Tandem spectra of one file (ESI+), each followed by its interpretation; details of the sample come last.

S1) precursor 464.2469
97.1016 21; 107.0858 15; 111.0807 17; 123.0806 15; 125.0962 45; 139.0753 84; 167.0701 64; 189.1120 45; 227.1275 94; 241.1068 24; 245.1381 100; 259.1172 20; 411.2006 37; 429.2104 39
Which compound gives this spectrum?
Precursor loses H2O + NH3 to 429.2104. Tentative composition C21H38NO10+. Retention 3.5 min.

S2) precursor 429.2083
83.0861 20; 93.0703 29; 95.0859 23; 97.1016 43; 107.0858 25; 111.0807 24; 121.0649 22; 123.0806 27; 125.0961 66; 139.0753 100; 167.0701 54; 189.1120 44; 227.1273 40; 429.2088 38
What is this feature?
By mass alone: 111.0807 C7H11O+, 107.0858 C8H11+, 97.1016 C7H13+, 95.0859 C7H11+, 93.0703 C7H9+. Ranked ion formulas (unconfirmed): C19H34NaO9+ (100% of fragment height); C25H33O4S+ (96% of fragment height). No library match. Retention 3.5 min.

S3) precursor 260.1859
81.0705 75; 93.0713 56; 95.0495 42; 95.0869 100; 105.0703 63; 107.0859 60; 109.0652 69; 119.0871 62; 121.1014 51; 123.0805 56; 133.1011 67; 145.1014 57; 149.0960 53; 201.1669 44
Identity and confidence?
Tentative composition C13H26NO4+. This spectrum alone may not be enough to confirm it. Retention 3.5 min.

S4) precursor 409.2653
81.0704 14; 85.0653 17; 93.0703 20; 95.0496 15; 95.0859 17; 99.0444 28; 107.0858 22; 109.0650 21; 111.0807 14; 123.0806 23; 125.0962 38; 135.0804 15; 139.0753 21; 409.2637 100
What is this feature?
By mass alone: 109.0650 C7H9O+, 107.0858 C8H11+, 99.0444 C5H7O2+, 93.0703 C7H9+, 85.0653 C5H9O+. No confident formula. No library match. Retention 3.5 min.

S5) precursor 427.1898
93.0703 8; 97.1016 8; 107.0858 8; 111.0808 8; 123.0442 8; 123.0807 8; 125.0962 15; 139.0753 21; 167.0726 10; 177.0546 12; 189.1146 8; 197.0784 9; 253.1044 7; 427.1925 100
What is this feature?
By mass alone: 111.0808 C7H11O+, 107.0858 C8H11+, 97.1016 C7H13+, 93.0703 C7H9+. No confident formula. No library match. Retention 3.5 min.

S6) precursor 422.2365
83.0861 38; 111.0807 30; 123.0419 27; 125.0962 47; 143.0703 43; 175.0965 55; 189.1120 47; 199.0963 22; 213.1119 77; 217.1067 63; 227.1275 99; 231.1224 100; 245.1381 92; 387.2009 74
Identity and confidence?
Precursor loses H2O + NH3 to 387.2009. Tentative composition C19H36NO9+. Retention 3.5 min.

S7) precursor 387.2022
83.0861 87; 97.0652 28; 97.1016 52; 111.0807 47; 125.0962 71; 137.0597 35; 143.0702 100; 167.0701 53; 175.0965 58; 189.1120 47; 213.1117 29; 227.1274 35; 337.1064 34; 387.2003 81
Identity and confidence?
By mass alone: 111.0807 C7H11O+, 97.1016 C7H13+, 97.0652 C6H9O+, 83.0861 C6H11+. Ranked ion formulas (unconfirmed): C19H31O8+ (91% of fragment height). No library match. Retention 3.5 min.

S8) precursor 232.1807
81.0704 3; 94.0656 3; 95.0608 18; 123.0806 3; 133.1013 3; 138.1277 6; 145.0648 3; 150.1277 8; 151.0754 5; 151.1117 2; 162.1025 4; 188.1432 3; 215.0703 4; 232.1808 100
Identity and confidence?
Likely formula C14H21N3 ([M+H]+, ion C14H22N3+). This scan alone may not settle the call. (p = 0.77). Retention 3.5 min.

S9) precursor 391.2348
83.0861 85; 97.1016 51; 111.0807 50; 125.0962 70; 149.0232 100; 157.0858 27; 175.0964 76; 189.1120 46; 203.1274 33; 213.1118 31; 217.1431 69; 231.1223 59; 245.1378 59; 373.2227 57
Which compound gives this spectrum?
Tentative composition C19H35O8+. Retention 3.6 min.

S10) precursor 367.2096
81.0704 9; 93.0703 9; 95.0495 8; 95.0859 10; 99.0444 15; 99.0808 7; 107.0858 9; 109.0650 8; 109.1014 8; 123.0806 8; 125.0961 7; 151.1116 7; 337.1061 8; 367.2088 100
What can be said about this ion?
By mass alone: 107.0858 C8H11+, 99.0444 C5H7O2+, 95.0859 C7H11+, 93.0703 C7H9+, 81.0704 C6H9+. Ranked ion formulas (unconfirmed): C20H31O6+ (95% of fragment height). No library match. Retention 3.6 min.

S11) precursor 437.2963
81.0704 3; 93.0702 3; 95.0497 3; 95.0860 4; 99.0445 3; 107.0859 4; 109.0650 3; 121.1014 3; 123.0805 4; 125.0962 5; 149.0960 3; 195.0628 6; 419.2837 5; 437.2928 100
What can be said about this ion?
By mass alone: 107.0859 C8H11+, 99.0445 C5H7O2+, 95.0860 C7H11+, 95.0497 C6H7O+, 81.0704 C6H9+. No confident formula. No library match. Retention 3.6 min.

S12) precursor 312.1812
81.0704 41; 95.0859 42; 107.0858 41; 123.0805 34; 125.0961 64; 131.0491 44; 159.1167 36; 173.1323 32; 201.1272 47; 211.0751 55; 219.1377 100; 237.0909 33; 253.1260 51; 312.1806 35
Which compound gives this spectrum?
Tentative composition C16H26NO5+. (p = 0.77). Retention 3.6 min.

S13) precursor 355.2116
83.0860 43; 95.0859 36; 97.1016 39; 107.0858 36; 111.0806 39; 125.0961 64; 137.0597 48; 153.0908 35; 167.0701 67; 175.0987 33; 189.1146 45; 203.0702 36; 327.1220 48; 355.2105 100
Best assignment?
By mass alone: 107.0858 C8H11+, 97.1016 C7H13+, 95.0859 C7H11+, 83.0860 C6H11+. Ranked ion formulas (unconfirmed): C20H27N4O2+ (90% of fragment height). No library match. Retention 3.6 min.

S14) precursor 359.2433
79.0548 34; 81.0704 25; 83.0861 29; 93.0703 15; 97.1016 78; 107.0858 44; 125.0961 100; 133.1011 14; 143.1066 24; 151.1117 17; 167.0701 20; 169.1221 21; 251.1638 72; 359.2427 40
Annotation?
By mass alone: 107.0858 C8H11+, 97.1016 C7H13+, 83.0861 C6H11+, 81.0704 C6H9+, 79.0548 C6H7+. Ranked ion formulas (unconfirmed): C19H35O6+ (88% of fragment height); C20H31N4O2+ (97% of fragment height). If right, neutral C19H34O6, [M+H]+. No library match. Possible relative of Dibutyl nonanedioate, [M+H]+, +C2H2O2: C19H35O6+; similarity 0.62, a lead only. Retention 3.6 min.

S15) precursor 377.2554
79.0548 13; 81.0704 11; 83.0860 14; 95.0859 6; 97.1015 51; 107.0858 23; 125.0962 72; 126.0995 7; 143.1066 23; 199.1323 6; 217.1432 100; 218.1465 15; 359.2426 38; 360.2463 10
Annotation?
By mass alone: 107.0858 C8H11+, 97.1015 C7H13+, 83.0860 C6H11+, 81.0704 C6H9+, 79.0548 C6H7+. Ranked ion formulas (unconfirmed): C20H33N4O3+ (88% of fragment height). If right, neutral C20H32N4O3, [M+H]+. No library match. Retention 3.6 min.

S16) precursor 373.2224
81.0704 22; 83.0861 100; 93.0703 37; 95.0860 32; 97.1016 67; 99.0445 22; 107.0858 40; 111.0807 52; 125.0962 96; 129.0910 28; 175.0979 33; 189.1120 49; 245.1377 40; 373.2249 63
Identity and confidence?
By mass alone: 111.0807 C7H11O+, 107.0858 C8H11+, 97.1016 C7H13+, 93.0703 C7H9+, 83.0861 C6H11+. Ranked ion formulas (unconfirmed): C19H33O7+ (95% of fragment height); C20H29N4O3+ (95% of fragment height). If right, neutral C19H32O7, [M+H]+. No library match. Retention 3.6 min.

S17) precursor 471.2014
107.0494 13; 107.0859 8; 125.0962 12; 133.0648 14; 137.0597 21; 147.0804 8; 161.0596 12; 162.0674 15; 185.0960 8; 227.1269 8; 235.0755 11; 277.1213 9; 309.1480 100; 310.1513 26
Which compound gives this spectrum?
Precursor loses C6H10O5 to 309.1480. Tentative composition C26H31O8+. (p = 0.75). Retention 3.6 min.

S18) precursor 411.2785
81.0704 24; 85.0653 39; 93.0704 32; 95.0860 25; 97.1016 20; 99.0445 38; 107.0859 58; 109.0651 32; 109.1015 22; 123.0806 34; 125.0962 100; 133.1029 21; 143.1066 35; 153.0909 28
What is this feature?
By mass alone: 109.0651 C7H9O+, 107.0859 C8H11+, 99.0445 C5H7O2+, 93.0704 C7H9+, 85.0653 C5H9O+. No confident formula. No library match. Retention 3.7 min.

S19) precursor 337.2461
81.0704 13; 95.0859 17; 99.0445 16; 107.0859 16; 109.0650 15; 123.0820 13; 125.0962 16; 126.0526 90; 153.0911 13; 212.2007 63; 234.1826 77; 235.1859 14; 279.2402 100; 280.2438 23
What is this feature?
By mass alone: 107.0859 C8H11+, 99.0445 C5H7O2+, 95.0859 C7H11+, 81.0704 C6H9+. No confident formula. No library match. Retention 3.7 min.

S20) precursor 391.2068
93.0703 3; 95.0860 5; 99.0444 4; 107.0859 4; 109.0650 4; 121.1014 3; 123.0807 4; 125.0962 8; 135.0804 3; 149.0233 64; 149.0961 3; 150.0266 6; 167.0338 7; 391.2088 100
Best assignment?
Tentative composition C20H32NaO6+. This scan alone may not settle the call. (p = 0.64). Retention 3.7 min.

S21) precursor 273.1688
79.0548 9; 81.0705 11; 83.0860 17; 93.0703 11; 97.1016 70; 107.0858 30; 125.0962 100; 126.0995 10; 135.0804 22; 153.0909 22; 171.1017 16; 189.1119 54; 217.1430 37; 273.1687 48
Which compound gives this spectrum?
Likely formula C14H24O5 ([M+H]+, ion C14H25O5+). (p = 0.85). Retention 3.7 min.

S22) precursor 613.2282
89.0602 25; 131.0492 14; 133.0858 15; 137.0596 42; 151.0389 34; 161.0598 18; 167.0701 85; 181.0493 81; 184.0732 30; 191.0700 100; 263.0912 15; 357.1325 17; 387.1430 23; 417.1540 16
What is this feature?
By mass alone: 89.0602 C4H9O2+. Possible markers: 89.0602 (polyethylene glycol unit). Ranked ion formulas (unconfirmed): C32H37O12+ (96% of fragment height). If right, neutral C32H36O12, [M+H]+. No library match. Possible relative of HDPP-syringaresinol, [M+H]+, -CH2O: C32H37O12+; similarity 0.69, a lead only. Retention 3.7 min.

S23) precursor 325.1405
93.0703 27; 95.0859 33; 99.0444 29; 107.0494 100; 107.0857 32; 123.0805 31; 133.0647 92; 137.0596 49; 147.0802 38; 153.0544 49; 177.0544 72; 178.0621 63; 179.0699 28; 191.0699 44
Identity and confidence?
By mass alone: 107.0857 C8H11+, 107.0494 C7H7O+, 99.0444 C5H7O2+, 95.0859 C7H11+, 93.0703 C7H9+. Ranked ion formulas (unconfirmed): C13H26O7P+ (92% of fragment height); C18H22NaO4+ (92% of fragment height). If right, neutral C13H25O7P, [M+H]+. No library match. Retention 3.7 min.

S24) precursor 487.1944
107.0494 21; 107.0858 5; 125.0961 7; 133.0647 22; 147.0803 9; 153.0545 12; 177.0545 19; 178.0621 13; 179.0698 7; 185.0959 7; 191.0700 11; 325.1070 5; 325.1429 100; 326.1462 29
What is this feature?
Precursor loses C6H10O5 to 325.1429. By mass alone: 107.0494 C7H7O+. No confident formula. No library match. Retention 3.7 min.

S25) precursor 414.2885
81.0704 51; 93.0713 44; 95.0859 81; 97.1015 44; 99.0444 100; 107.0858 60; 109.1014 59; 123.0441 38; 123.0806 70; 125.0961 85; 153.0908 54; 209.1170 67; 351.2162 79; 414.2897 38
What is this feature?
By mass alone: 109.1014 C8H13+, 107.0858 C8H11+, 99.0444 C5H7O2+, 95.0859 C7H11+, 81.0704 C6H9+. No confident formula. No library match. Retention 3.7 min.

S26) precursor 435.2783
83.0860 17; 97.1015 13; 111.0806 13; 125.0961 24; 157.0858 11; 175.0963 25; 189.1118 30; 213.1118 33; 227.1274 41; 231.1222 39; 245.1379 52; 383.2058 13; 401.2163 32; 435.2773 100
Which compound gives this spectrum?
By mass alone: 97.1015 C7H13+, 83.0860 C6H11+. Ranked ion formulas (unconfirmed): C22H43O6S+ (74% of fragment height). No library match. Retention 3.7 min.

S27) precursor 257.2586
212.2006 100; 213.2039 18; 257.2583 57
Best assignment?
Precursor loses C2H7N to 212.2006. [M+H]+ of C15H32N2O, probably N-[3-(dimethylamino)propyl]decanamide, CCCCCCCCCC(=O)NCCCN(C)C. Class: Fatty Acyls. (p = 0.79). Retention 3.7 min.
Ranked candidates for C15H32N2O [M+H]+: N-[3-(dimethylamino)propyl]decanamide, CCCCCCCCCC(=O)NCCCN(C)C, p=0.79 | not listed, p=0.21

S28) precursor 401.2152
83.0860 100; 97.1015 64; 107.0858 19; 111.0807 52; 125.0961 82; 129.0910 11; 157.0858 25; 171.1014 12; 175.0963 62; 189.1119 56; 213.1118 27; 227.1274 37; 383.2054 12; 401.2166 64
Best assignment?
Precursor loses H2O to 383.2054. Tentative composition C20H33O8+. (p = 0.70). Retention 3.7 min.

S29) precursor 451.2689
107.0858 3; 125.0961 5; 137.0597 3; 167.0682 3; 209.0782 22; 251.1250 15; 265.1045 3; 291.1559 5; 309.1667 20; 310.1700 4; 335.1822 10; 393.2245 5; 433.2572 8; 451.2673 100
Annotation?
By mass alone: 107.0858 C8H11+. No confident formula. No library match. Retention 3.7 min.

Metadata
Organism: Homo sapiens
Mass spectrometer: Q Exactive
This injection: material: skin swab
Dataset: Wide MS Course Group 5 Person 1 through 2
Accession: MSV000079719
